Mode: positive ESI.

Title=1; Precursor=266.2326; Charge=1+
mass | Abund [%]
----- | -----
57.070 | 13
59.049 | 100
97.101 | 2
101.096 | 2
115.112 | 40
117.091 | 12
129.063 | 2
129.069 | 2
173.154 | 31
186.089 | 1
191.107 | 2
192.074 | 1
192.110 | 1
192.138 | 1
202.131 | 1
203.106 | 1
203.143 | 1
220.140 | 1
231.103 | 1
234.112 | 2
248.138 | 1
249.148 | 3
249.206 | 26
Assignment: [M+NH4]+ of C13H28O4; a weak lead is Tri(propylene glycol) butyl ether, CCCCOCC(C)OCC(C)OCC(C)O or something close to it. Likely class: Organooxygen compounds. RT 16.9 min.
Structure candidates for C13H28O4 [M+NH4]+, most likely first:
Tri(propylene glycol) butyl ether, CCCCOCC(C)OCC(C)OCC(C)O: 0.37
3-[3-(3-butoxypropoxy)propoxy]propan-1-ol, CCCCOCCCOCCCOCCCO: 0.14
something else: 0.49
Annotated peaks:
249.206 = C13H29O4+ loss of NH3
173.154 = C10H21O2+ loss of C3H11NO2
117.091 = C6H13O2+
115.112 = C7H15O+
59.049 = C3H7O+
57.070 = C4H9+

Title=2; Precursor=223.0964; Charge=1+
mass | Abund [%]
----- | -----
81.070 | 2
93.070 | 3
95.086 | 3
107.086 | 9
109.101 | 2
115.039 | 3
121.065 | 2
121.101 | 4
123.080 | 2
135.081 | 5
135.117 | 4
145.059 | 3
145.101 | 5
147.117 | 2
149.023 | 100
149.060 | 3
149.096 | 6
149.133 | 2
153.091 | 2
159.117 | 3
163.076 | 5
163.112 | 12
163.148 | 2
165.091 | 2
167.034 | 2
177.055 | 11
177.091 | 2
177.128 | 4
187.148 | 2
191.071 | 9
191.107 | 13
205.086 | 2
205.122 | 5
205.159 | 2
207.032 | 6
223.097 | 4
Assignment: [M+H]+ of C12H14O4; a weak lead is Diethyl phthalate, CCOC(=O)c1ccccc1C(=O)OCC or something close to it. RT 16.9 min.
Structure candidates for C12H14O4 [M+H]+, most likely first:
Diethyl phthalate, CCOC(=O)c1ccccc1C(=O)OCC: 0.23
something else: 0.77
Annotated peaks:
223.097 = precursor
191.071 = C11H11O3+ loss of CH4O
177.055 = C10H9O3+ loss of C2H6O
163.076 = C10H11O2+ loss of C2H4O2
149.096 = C10H13O+ loss of C2H2O3
149.023 = C8H5O3+ loss of C4H10O
145.101 = C11H13+ loss of CH2O4
135.117 = C10H15+ loss of C2O4
135.081 = C9H11O+ loss of C3H4O3
121.101 = C9H13+
107.086 = C8H11+

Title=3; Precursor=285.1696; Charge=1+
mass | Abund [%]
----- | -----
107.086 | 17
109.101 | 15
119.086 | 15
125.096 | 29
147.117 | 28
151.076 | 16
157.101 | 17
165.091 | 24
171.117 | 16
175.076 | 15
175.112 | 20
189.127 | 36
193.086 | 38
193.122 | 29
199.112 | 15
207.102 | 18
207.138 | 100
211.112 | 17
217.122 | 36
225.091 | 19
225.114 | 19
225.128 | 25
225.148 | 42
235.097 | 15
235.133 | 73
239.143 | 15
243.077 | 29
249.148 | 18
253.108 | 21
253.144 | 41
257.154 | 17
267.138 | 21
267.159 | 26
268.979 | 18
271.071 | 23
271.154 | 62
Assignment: Ion C15H25O5+, likely [M+H]+ of C15H24O5; structure open. RT 16.9 min.
Annotated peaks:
271.154 = C14H23O5+ loss of CH2
267.159 = C15H23O4+ loss of H2O
253.144 = C14H21O4+ loss of CH4O
249.148 = C15H21O3+ loss of 2 H2O
235.133 = C14H19O3+ loss of CH6O2
225.148 = C13H21O3+ loss of C2H4O2
217.122 = C14H17O2+ loss of CH8O3
207.138 = C13H19O2+ loss of C2H6O3
207.102 = C12H15O3+ loss of C3H10O2
199.112 = C14H15O+ loss of CH10O4
193.122 = C12H17O2+ loss of C3H8O3
189.127 = C13H17O+ loss of C2H8O4
175.112 = C12H15O+
171.117 = C13H15+
165.091 = C10H13O2+
157.101 = C12H13+
151.076 = C9H11O2+
147.117 = C11H15+
125.096 = C8H13O+
119.086 = C9H11+
109.101 = C8H13+
107.086 = C8H11+

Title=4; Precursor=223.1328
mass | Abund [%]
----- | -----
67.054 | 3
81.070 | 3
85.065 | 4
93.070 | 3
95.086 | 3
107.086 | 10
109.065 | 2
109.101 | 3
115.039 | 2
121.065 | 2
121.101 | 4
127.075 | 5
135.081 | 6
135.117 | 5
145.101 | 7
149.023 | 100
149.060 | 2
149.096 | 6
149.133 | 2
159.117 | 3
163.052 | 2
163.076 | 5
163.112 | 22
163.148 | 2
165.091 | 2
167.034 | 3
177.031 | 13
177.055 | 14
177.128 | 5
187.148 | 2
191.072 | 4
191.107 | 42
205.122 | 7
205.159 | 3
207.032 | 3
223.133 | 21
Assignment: Ion C13H19O3+, likely [M+H]+ of C13H18O3; structure open. Some main peaks are unassigned, so the spectrum may be mixed. RT 16.9 min.

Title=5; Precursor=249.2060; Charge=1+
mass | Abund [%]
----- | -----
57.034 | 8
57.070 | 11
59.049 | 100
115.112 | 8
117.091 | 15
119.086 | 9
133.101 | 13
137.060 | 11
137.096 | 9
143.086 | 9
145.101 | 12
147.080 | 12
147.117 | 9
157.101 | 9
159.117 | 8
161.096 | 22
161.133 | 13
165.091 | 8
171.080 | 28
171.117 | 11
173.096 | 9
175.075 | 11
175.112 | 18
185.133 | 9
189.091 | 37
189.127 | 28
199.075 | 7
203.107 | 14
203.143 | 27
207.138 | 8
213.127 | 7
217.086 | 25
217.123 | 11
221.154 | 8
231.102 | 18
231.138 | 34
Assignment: Ion C13H29O4+, likely [M+H]+ of C13H28O4; structure open. RT 16.7 min.

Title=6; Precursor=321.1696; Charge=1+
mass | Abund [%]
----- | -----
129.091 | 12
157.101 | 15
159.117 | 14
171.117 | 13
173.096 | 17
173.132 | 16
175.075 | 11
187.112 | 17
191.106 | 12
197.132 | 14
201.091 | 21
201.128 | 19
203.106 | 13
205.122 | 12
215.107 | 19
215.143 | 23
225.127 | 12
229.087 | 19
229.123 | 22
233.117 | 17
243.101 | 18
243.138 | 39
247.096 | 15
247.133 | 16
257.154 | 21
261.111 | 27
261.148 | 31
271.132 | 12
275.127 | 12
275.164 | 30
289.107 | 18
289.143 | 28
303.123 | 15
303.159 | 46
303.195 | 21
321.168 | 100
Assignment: Tentative composition C18H25O5+. A better scan would help confirm this. RT 16.9 min.
Annotated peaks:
321.168 = precursor
303.159 = C18H23O4+ loss of H2O
289.143 = C17H21O4+ loss of CH4O
275.164 = C17H23O3+ loss of CH2O2
275.127 = C16H19O4+ loss of C2H6O
271.132 = C17H19O3+ loss of CH6O2
261.148 = C16H21O3+ loss of C2H4O2
261.111 = C15H17O4+ loss of C3H8O
257.154 = C17H21O2+ loss of CH2O2 + H2O
247.133 = C15H19O3+ loss of C3H6O2
247.096 = C14H15O4+ loss of C4H10O
243.138 = C16H19O2+ loss of C2H6O3
243.101 = C15H15O3+ loss of C3H10O2
233.117 = C14H17O3+ loss of C4H8O2
229.123 = C15H17O2+ loss of C3H8O3
225.127 = C16H17O+ loss of C2H8O4
215.143 = C15H19O+
215.107 = C14H15O2+
205.122 = C13H17O2+
203.106 = C13H15O2+
201.128 = C14H17O+
201.091 = C13H13O2+
197.132 = C15H17+
191.106 = C12H15O2+
187.112 = C13H15O+
175.075 = C11H11O2+
173.132 = C13H17+
173.096 = C12H13O+
171.117 = C13H15+
159.117 = C12H15+
157.101 = C12H13+
129.091 = C7H13O2+

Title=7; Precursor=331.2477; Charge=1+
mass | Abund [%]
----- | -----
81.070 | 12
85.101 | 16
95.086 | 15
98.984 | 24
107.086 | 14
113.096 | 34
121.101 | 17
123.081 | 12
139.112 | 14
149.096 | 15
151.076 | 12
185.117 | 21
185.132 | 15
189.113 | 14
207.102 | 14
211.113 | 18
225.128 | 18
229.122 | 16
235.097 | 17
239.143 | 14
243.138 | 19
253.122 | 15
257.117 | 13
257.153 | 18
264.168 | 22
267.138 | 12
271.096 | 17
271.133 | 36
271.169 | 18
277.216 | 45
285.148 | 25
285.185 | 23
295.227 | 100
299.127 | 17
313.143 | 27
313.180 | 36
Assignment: Ion C18H35O5+, likely [M+H]+ of C18H34O5; structure open. RT 16.8 min.

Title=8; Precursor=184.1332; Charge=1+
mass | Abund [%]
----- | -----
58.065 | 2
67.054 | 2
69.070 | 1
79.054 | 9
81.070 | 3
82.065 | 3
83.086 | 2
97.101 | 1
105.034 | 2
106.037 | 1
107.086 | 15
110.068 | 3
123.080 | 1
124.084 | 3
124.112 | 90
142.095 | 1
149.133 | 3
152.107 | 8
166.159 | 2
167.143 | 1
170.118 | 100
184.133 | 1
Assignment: Ion C10H18NO2+, likely [M+H]+ of C10H17NO2; structure open. RT 16.8 min.
Structure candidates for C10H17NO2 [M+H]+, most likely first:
methyl 8-cyanooctanoate, COC(=O)CCCCCCCC#N: 0.34
something else: 0.66
Annotated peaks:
184.133 = precursor
170.118 = C9H16NO2+ loss of CH2
152.107 = C9H14NO+ loss of CH4O
124.112 = C8H14N+ loss of C2H4O2
107.086 = C8H11+ loss of C2H7NO2
79.054 = C6H7+

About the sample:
Source given for the study: environmental samples
Method: laboratory 24
Material: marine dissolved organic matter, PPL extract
Extract: PPL solid-phase extraction
Title: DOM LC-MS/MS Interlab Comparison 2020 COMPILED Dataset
